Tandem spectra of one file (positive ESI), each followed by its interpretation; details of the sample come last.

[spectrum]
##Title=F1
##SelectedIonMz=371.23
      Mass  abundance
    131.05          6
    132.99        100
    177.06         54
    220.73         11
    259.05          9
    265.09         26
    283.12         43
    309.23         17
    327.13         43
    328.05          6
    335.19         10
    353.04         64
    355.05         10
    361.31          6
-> Ion formula probably C16H35O9+. The call may need more than this one scan. Retention 37.6 min. Energy setting: 35.

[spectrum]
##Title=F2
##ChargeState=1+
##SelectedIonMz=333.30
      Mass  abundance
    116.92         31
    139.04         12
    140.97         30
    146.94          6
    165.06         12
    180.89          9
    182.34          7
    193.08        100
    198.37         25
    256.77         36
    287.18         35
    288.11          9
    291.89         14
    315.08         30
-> Ion formula probably C19H41O4+. The call may need more than this one scan. Retention 37.8 min. Energy setting: 35.

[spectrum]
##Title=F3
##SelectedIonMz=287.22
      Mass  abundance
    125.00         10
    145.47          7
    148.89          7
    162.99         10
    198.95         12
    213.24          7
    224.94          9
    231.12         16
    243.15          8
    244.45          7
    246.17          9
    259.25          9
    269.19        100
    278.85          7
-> Ion formula probably C16H31O4+. The call may need more than this one scan. Retention 37.8 min. Energy setting: 35.

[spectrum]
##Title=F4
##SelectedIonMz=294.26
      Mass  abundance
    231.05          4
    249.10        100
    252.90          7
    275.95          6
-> Ion formula probably C15H36NO4+. The call may need more than this one scan. Retention 38.4 min. Energy setting: 35.

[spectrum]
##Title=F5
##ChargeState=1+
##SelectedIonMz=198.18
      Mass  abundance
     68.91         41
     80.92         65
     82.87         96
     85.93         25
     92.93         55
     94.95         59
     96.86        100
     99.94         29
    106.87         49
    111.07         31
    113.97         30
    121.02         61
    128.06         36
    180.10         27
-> Ion formula probably C12H24NO+. The call may need more than this one scan. Retention 38.6 min. Energy setting: 35.

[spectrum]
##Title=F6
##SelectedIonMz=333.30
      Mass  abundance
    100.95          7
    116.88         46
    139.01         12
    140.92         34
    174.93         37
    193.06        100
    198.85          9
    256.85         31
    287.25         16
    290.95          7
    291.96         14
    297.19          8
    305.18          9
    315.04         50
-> Ion formula probably C19H41O4+. The call may need more than this one scan. Retention 39.1 min. Energy setting: 35.

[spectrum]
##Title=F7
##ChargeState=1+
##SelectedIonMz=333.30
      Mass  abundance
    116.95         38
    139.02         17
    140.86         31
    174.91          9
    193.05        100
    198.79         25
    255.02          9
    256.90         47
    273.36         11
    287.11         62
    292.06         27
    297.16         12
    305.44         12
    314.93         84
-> Ion formula probably C19H41O4+. The call may need more than this one scan. Retention 38.7 min. Energy setting: 35.

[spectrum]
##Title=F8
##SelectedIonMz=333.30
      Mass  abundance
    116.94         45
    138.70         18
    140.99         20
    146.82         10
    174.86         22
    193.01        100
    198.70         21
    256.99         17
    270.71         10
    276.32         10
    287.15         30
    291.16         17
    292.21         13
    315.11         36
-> Ion formula probably C19H41O4+. The call may need more than this one scan. Retention 39.1 min. Energy setting: 35.

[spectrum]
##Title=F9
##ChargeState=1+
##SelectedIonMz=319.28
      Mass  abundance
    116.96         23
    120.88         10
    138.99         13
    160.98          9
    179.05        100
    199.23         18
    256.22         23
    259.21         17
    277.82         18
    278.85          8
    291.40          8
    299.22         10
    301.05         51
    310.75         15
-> Ion formula probably C18H39O4+. The call may need more than this one scan. Retention 37.8 min. Energy setting: 35.

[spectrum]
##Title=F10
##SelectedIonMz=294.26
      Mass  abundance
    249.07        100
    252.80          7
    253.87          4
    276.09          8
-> Ion formula probably C15H36NO4+. The call may need more than this one scan. Retention 38.9 min. Energy setting: 35.

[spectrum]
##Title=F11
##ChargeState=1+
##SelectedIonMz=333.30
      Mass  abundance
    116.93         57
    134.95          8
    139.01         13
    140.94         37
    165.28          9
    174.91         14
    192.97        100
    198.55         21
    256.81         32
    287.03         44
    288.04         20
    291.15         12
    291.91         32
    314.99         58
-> Ion formula probably C19H41O4+. The call may need more than this one scan. Retention 38.7 min. Energy setting: 35.

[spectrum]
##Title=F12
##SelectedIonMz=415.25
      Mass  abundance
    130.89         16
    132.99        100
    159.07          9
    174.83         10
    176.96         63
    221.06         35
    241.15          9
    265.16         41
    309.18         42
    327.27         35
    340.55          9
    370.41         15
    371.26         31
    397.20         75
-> Ion formula probably C18H39O10+. The call may need more than this one scan. Retention 39.0 min. Energy setting: 35.

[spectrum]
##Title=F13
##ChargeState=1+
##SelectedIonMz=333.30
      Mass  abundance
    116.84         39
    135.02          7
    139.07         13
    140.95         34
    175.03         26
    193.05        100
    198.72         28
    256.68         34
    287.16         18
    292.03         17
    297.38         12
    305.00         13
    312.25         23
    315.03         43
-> Ion formula probably C19H41O4+. The call may need more than this one scan. Retention 37.8 min. Energy setting: 35.

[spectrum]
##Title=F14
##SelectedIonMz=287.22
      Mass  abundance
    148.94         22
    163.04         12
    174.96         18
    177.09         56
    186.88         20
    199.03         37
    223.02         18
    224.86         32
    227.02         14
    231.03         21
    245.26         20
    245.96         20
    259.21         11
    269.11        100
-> Ion formula probably C16H31O4+. The call may need more than this one scan. Retention 39.1 min. Energy setting: 35.

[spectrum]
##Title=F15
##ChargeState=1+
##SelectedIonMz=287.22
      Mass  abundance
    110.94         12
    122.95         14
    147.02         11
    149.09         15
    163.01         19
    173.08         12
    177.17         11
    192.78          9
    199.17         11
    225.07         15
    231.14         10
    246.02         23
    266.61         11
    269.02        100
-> Ion formula probably C16H31O4+. The call may need more than this one scan. Retention 38.2 min. Energy setting: 35.

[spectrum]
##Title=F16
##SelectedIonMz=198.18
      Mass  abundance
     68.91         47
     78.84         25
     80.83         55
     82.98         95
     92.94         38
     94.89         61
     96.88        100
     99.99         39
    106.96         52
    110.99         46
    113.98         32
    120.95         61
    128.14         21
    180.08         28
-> Ion formula probably C12H24NO+. The call may need more than this one scan. Retention 38.6 min. Energy setting: 35.

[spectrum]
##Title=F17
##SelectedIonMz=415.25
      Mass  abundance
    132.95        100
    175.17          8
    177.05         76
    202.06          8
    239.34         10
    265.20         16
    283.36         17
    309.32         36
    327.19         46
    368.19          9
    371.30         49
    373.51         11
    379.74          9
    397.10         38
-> Ion formula probably C18H39O10+. The call may need more than this one scan. Retention 38.9 min. Energy setting: 35.

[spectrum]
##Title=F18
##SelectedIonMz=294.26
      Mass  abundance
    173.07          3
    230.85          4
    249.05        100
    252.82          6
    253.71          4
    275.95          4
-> Ion formula probably C15H36NO4+. The call may need more than this one scan. Retention 38.5 min. Energy setting: 35.

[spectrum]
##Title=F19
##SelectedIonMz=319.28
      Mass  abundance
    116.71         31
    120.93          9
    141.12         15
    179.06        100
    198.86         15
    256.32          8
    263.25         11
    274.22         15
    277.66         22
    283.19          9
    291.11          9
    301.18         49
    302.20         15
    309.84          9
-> Ion formula probably C18H39O4+. The call may need more than this one scan. Retention 38.5 min. Energy setting: 35.

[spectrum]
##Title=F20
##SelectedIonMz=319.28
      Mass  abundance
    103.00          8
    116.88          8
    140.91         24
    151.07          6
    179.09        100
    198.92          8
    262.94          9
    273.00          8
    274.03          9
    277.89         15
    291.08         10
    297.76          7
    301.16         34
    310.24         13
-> Ion formula probably C18H39O4+. The call may need more than this one scan. Retention 38.0 min. Energy setting: 35.

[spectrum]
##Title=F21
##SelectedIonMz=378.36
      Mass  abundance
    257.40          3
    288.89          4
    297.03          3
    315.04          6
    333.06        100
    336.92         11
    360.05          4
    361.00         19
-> Ion formula probably C21H48NO4+. The call may need more than this one scan. Retention 39.4 min. Energy setting: 35.

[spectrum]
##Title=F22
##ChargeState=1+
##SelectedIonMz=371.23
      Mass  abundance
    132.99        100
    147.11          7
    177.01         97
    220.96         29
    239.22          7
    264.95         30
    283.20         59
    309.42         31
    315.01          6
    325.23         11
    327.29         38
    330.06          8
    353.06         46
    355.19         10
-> Ion formula probably C16H35O9+. The call may need more than this one scan. Retention 37.7 min. Energy setting: 35.

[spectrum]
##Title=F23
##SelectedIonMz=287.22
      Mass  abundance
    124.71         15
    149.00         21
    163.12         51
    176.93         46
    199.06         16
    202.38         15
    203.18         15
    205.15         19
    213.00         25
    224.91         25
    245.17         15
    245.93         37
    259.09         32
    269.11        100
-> Ion formula probably C16H31O4+. The call may need more than this one scan. Retention 39.0 min. Energy setting: 35.

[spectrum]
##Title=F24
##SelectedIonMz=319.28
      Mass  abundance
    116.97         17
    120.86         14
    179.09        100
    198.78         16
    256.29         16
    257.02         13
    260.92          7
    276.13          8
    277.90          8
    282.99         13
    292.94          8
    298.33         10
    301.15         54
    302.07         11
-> Ion formula probably C18H39O4+. The call may need more than this one scan. Retention 39.3 min. Energy setting: 35.

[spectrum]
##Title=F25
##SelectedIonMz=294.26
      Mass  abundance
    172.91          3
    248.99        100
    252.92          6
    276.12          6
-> Ion formula probably C15H36NO4+. The call may need more than this one scan. Retention 38.9 min. Energy setting: 35.

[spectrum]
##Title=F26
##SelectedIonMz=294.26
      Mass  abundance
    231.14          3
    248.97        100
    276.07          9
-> Ion formula probably C15H36NO4+. The call may need more than this one scan. Retention 38.0 min. Energy setting: 35.

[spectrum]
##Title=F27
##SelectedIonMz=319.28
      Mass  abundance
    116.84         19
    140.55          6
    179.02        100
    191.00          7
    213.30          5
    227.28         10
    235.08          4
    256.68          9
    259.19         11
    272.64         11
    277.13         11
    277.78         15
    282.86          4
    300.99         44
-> Ion formula probably C18H39O4+. The call may need more than this one scan. Retention 38.5 min. Energy setting: 35.

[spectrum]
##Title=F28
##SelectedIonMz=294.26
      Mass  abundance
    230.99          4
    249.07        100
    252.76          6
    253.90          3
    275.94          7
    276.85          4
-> Ion formula probably C15H36NO4+. The call may need more than this one scan. Retention 39.3 min. Energy setting: 35.

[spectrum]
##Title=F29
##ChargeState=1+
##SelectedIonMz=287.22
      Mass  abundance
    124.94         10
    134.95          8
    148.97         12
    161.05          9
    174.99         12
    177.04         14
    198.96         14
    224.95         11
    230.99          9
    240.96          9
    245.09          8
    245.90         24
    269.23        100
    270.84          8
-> Ion formula probably C16H31O4+. The call may need more than this one scan. Retention 38.6 min. Energy setting: 35.

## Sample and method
MS platform: LTQ-FT (Thermo Fisher Scientific)
This injection: blank or medium control
Dataset: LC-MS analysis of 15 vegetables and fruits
